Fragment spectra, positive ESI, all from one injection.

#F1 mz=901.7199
263.236 3 [C18H31O+], 597.487 2 [C39H65O4+], 599.503 22 [C39H67O4+], 600.506 6, 601.518 3 [C39H69O4+], 619.469 4
621.484 32, 622.488 9, 623.500 3, 901.724 100 [precursor]
What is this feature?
Tentative composition C57H98NaO6+. Elutes at 1598 s.

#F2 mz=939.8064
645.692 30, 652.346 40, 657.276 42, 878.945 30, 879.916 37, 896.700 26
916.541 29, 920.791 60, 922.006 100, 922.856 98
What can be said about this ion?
Tentative composition C59H107N2O6+. Another ion of the same compound would help confirm this. Elutes at 1627 s.

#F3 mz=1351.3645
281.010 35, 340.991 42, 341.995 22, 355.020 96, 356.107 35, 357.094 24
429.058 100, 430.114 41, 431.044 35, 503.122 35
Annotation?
Reads as siloxane background ion. A better scan would help confirm this. Elutes at 1579 s.

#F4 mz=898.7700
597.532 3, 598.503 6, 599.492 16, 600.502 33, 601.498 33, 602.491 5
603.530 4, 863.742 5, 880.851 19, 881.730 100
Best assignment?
The ion is C57H102NO6+. The selected precursor is its M+2 isotope peak. Elutes at 1598 s.

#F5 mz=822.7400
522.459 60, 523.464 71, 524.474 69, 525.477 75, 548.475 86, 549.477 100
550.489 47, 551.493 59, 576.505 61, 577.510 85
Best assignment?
Tentative composition C51H98NO6+. The selected precursor is its M+2 isotope peak. Elutes at 1619 s.

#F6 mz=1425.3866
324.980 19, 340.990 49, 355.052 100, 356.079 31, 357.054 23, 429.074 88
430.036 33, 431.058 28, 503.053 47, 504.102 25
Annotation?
Reads as siloxane background ion. A better scan would help confirm this. Elutes at 1588 s.

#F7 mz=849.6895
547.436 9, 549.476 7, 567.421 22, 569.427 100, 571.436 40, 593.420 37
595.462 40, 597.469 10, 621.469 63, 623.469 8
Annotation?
The ion is C53H94NaO6+. A better scan would help confirm this. Elutes at 1597 s.

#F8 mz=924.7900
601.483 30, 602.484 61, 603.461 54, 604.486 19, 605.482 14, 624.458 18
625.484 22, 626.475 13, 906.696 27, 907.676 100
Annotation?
The ion is C59H104NO6+. The selected precursor is its M+2 isotope peak. Elutes at 1621 s.

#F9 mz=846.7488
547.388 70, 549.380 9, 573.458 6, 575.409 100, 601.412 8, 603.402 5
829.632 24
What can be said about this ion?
Tentative composition C53H100NO6+. A better scan would help confirm this. Some main peaks are unassigned, so the spectrum may be mixed. Elutes at 1615 s.

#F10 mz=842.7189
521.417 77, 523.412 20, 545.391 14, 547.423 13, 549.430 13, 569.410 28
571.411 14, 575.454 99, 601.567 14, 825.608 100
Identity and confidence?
Tentative composition C53H96NO6+. Elutes at 1584 s.

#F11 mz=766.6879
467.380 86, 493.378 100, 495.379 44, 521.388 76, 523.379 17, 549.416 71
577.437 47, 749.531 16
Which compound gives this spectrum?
Tentative composition C47H92NO6+. Some main peaks are unassigned, so the spectrum may be mixed. Elutes at 1582 s.

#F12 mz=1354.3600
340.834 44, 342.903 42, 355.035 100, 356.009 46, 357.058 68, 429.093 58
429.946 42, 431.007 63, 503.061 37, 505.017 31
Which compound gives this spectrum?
Reads as siloxane background ion. A better scan would help confirm this. Elutes at 1580 s.

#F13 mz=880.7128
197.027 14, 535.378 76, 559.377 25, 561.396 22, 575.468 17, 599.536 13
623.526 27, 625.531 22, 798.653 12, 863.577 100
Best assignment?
Tentative composition C52H99NO7P+. A better scan would help confirm this. Elutes at 1586 s.

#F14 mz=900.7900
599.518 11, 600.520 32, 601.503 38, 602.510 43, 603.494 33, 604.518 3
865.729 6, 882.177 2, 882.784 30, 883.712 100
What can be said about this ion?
Tentative composition C57H104NO6+. The selected precursor is its M+2 isotope peak. Elutes at 1623 s.

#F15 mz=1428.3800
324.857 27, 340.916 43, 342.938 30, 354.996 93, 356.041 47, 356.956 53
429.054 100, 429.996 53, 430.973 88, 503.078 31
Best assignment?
Reads as siloxane background ion. A better scan would help confirm this. Elutes at 1589 s.

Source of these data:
Acquired on: LTQ Velos ETD
Run type: pooled QC
Method: LC-MS/MS lipidomics positive mode
Study: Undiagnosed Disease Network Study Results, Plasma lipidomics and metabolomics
